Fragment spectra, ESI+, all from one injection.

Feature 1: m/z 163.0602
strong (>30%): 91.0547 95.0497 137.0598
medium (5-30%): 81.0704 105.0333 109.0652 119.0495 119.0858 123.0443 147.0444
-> Tentative composition C6H11O5+. This scan alone may not settle the call. Much of the strong signal is not assigned to this ion. RT = 6.8 min

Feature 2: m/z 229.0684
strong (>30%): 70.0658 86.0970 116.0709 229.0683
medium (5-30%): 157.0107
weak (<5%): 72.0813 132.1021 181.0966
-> Not annotated. RT = 6.8 min

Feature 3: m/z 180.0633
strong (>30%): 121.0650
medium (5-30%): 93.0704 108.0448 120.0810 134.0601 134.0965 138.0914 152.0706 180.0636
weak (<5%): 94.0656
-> Tentative composition C7H11NNaO3+. This ion alone may not settle the call. Much of the strong signal is not assigned to this ion. RT = 6.8 min

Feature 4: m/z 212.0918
strong (>30%): 138.0914 [C8H12NO+] 212.0915 [C10H14NO4+ (precursor)]
medium (5-30%): 70.0658 [C4H8N+] 86.0970 87.1003 110.0968 [C7H12N+] 152.0706 [C8H10NO2+] 166.0862 [C9H12NO2+] 170.1904 194.0809 [C10H12NO3+]
-> Likely formula C10H13NO4 ([M+H]+, ion C10H14NO4+). Estimated probability 0.86. RT = 6.9 min

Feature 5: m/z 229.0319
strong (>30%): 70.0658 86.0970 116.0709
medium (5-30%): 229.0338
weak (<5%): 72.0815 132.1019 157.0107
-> Not annotated. RT = 6.9 min

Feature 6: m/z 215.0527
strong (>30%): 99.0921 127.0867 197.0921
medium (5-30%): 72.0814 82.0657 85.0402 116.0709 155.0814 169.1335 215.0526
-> Tentative composition C7H12NaO6+. The call may need more than this one scan. Much of the strong signal is not assigned to this ion. RT = 6.9 min

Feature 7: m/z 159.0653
strong (>30%): 101.0238 [C4H5O3+]
medium (5-30%): 73.0291 [C3H5O2+] 99.0446 [C5H7O2+] 99.0638 113.0600 [C6H9O2+] 116.0709 117.0745 128.9509 141.0547 [C7H9O3+] 159.0654 [C7H11O4+ (precursor)]
-> Likely formula C7H10O4 ([M+H]+, ion C7H11O4+). Estimated probability 0.78. RT = 7.0 min.
Ranked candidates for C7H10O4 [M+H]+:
  2,2-dimethyl-1,3-dioxepane-4,7-dione, CC1(C)OC(=O)CCC(=O)O1: 0.10
  4-oxo-4-prop-2-enoxybutanoic acid, C=CCOC(=O)CCC(=O)O: 0.05
  2-ethyl-1,3-dioxepane-4,7-dione, CCC1OC(=O)CCC(=O)O1: 0.04
  not listed: 0.81

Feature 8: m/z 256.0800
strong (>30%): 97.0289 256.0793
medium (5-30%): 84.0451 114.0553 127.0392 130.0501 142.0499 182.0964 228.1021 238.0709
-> Neutral losses: H2O to 238.0709. Small ions: 142.0499 C6H8NO3+, 130.0501 C5H8NO3+, 127.0392 C6H7O3+, 114.0553 C5H8NO2+, 97.0289 C5H5O2+, 84.0451 C4H6NO+. RT = 7.0 min

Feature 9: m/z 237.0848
strong (>30%): 70.0658 [C4H8N+] 109.0288 [C6H5O2+] 195.1130
medium (5-30%): 98.0605 [C5H8NO+] 125.0713 [C6H9N2O+] 147.0632 154.0500 [C7H8NO3+] 164.0706 [C9H10NO2+] 167.1181 192.0656
-> Likely formula C9H14N2O4 ([M+Na]+, ion C9H14N2NaO4+). This scan alone may not settle the call. Estimated probability 0.92. RT = 7.0 min

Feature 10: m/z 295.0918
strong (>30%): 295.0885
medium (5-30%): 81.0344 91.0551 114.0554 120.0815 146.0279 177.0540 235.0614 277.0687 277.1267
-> Small ions: 120.0815 C8H10N+, 114.0554 C5H8NO2+. RT = 7.0 min

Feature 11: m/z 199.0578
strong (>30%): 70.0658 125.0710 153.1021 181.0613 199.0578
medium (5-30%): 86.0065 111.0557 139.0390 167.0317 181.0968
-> Neutral losses: CH4O to 167.0317. Small ions: 125.0710 C6H9N2O+. RT = 7.0 min

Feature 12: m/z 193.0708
strong (>30%): 73.0292 [C3H5O2+] 133.0497 [C5H9O4+]
medium (5-30%): 75.0448 [C3H7O2+] 91.0548 107.9603 165.0548
weak (<5%): 105.0548 105.0703 137.0598 175.0752
-> Likely formula C7H12O6 ([M+H]+, ion C7H13O6+). Estimated probability 0.86. RT = 7.0 min

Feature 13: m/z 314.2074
strong (>30%): 110.0717 [C5H8N3+] 314.2073 [C15H28N3O4+ (precursor)]
medium (5-30%): 83.0609 [C4H7N2+] 93.0450 [C5H5N2+] 95.0610 [C5H7N2+] 156.0765 [C6H10N3O2+] 231.9663 268.2016
weak (<5%): 70.0658 [C4H8N+] 268.0035
-> Tentative composition C15H28N3O4+. Estimated probability 0.84. RT = 7.0 min

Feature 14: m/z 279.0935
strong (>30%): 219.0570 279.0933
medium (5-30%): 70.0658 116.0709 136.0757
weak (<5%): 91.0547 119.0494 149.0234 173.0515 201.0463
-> Small ions: 136.0757 C8H10NO+, 116.0709 C5H10NO2+. RT = 7.0 min

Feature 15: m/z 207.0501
strong (>30%): 101.0601 [C5H9O2+] 111.0081 [C5H3O3+] 129.0185 [C5H5O4+] 139.0027 143.0341 [C6H7O4+] 157.0134 [C6H5O5+] 189.0072
medium (5-30%): 101.0238 [C4H5O3+] 119.0343 [C4H7O4+] 171.0289 [C7H7O5+]
-> [M+H]+ of C7H10O7; probably 2-hydroxy-2-(2-methoxy-2-oxoethyl)butanedioic acid, COC(=O)CC(O)(CC(=O)O)C(=O)O or a near isomer. Estimated probability 0.75. RT = 7.1 min.
Ranked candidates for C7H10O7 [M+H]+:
  2-hydroxy-2-(2-methoxy-2-oxoethyl)butanedioic acid, COC(=O)CC(O)(CC(=O)O)C(=O)O: 0.43
  Homocitric acid, O=C(O)CCC(O)(CC(=O)O)C(=O)O: 0.08
  not listed: 0.49

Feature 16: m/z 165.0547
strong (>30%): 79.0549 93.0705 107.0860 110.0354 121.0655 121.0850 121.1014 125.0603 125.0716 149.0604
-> Neutral losses: CO2 to 121.0655, C3H2O3 to 79.0549. Small ions: 125.0603 C7H9O2+, 121.0655 C8H9O+, 110.0354 C4H4N3O+, 93.0705 C7H9+, 79.0549 C6H7+. RT = 7.1 min

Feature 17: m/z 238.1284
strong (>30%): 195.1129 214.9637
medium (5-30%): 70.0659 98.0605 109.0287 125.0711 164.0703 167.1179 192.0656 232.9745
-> Tentative composition C9H20NO6+. This ion alone may not settle the call. Much of the strong signal is not assigned to this ion. RT = 7.1 min

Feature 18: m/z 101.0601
strong (>30%): 73.0291 [C3H5O2+]
medium (5-30%): 73.0654 [C4H9O+] 83.0497 [C5H7O+] 101.0601 [C5H9O2+ (precursor)]
weak (<5%): 71.0496 83.0134 91.0394
-> Likely formula C5H8O2 ([M+H]+, ion C5H9O2+). Estimated probability 0.78. RT = 7.1 min.
Ranked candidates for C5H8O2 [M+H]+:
  2(3H)-Furanone, dihydro-3-methyl-, (R)-, CC1CCOC1=O: 0.07
  Gamma-Valerolactone, CC1CCC(=O)O1: 0.07
  1,5-dioxaspiro[3.3]heptane, C1CC2(CCO2)O1: 0.07
  2-ethenyloxetan-2-ol, C=CC1(O)CCO1: 0.07
  Ethyl acrylate, C=CC(=O)OCC: 0.06
  not listed: 0.66

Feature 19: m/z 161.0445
strong (>30%): 72.0815 73.0291 [C3H5O2+] 101.0238 [C4H5O3+] 119.0342 [C4H7O4+] 143.0340 [C6H7O4+]
medium (5-30%): 75.0447 [C3H7O2+] 83.0497 [C5H7O+] 105.0703 129.0183 [C5H5O4+] 129.0547
-> Likely formula C6H8O5 ([M+H]+, ion C6H9O5+). Estimated probability 0.87. RT = 7.1 min

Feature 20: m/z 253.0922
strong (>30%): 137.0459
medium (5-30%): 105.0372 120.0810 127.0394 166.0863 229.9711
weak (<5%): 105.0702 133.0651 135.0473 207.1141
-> Small ions: 137.0459 C5H5N4O+. RT = 7.1 min

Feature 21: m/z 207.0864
strong (>30%): 101.0601 [C5H9O2+] 129.0184 [C5H5O4+] 139.0026 143.0339 [C6H7O4+] 157.0132
medium (5-30%): 101.0237 [C4H5O3+] 111.0080 [C5H3O3+] 119.0342 [C4H7O4+] 129.0548 [C6H9O3+] 171.0288
-> Likely formula C8H14O6 ([M+H]+, ion C8H15O6+). Estimated probability 0.78. RT = 7.2 min

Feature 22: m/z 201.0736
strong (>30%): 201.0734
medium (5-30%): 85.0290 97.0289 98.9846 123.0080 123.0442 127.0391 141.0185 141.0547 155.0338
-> Small ions: 141.0185 C6H5O4+, 127.0391 C6H7O3+. RT = 7.2 min

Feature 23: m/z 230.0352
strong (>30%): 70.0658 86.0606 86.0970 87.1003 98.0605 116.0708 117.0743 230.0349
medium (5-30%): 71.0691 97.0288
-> Small ions: 86.0606 C4H8NO+. RT = 7.2 min

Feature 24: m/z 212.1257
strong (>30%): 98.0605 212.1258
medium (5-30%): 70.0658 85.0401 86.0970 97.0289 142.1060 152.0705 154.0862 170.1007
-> Ion formula C9H19NNaO3+; adduct and structure open. This ion alone may not settle the call. RT = 7.2 min

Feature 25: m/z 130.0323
strong (>30%): 84.0450 [C4H6NO+] 112.0218 [C5H6NS+]
medium (5-30%): 70.0375 70.0658 [C4H8N+] 102.0634 130.0325 [C5H8NOS+ (precursor)]
weak (<5%): 84.0813 95.0860 113.0963 118.0101
-> Likely formula C5H7NOS ([M+H]+, ion C5H8NOS+). Estimated probability 0.86. RT = 7.2 min

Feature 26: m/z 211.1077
strong (>30%): 70.0658 [C4H8N+] 85.0402 [C3H5N2O+] 86.0606 [C4H8NO+] 86.0970 [C5H12N+] 97.0289 [C5H5O2+] 98.0605 [C5H8NO+] 114.1111 142.1060 152.0706 [C8H10NO2+] 154.0863 [C8H12NO2+]
-> Likely formula C10H14N2O3 ([M+H]+, ion C10H15N2O3+). Estimated probability 0.81. RT = 7.2 min

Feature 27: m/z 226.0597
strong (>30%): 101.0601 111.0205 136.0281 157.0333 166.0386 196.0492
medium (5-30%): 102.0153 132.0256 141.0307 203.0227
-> Neutral losses: CH2O to 196.0492, C2H4O2 to 166.0386. RT = 7.3 min

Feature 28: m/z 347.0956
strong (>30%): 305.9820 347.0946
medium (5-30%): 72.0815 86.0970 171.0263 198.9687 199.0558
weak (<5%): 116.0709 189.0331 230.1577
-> Small ions: 116.0709 C5H10NO2+, 86.0970 C5H12N+. RT = 7.3 min

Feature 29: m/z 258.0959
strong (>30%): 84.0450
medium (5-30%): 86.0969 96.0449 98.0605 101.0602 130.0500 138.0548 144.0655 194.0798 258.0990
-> Small ions: 144.0655 C6H10NO3+, 130.0500 C5H8NO3+, 101.0602 C5H9O2+, 98.0605 C5H8NO+, 96.0449 C5H6NO+, 86.0969 C5H12N+, 84.0450 C4H6NO+. RT = 7.3 min

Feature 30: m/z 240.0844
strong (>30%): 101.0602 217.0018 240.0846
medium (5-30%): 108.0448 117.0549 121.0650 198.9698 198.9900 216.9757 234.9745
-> Tentative composition C9H15NNaO5+. This ion alone may not settle the call. RT = 7.3 min

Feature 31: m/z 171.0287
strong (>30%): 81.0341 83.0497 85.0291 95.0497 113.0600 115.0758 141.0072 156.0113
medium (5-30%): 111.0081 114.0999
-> Neutral losses: C2H4O2 to 111.0081, C3H2O3 to 85.0291. Small ions: 111.0081 C5H3O3+, 95.0497 C6H7O+, 85.0291 C4H5O2+, 83.0497 C5H7O+, 81.0341 C5H5O+. RT = 7.3 min

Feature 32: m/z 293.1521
strong (>30%): 86.0970 [C5H12N+] 88.0399 [C3H6NO2+] 144.0656 [C6H10NO3+] 180.0690 [C6H14NO3S+] 229.1548 [C11H21N2O3+] 293.1528 [C12H25N2O4S+ (precursor)]
medium (5-30%): 84.0450 [C4H6NO+] 116.0709 [C5H10NO2+] 163.0425 [C6H11O3S+] 180.1017 [C10H14NO2+]
-> Likely formula C12H24N2O4S ([M+H]+, ion C12H25N2O4S+). Estimated probability 0.89. RT = 7.3 min

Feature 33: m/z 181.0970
strong (>30%): 70.0659 [C4H8N+] 84.0450 [C4H6NO+] 153.0549 181.0977 [C9H13N2O2+ (precursor)]
medium (5-30%): 79.0549 [C6H7+] 86.0970 117.0549 121.0650 [C8H9O+] 135.0444 [C8H7O2+] 139.0979
-> Tentative composition C9H13N2O2+. Possibly formed in the source. Estimated probability 0.84. RT = 7.3 min

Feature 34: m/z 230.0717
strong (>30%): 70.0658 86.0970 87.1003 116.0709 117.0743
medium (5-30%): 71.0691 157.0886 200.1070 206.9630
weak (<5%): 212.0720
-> Small ions: 86.0970 C5H12N+. RT = 7.3 min

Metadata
Species named by the depositors: Streptomyces
Mass spectrometer: Q Exactive
Extract: methanol
Genotype: wild type
Project: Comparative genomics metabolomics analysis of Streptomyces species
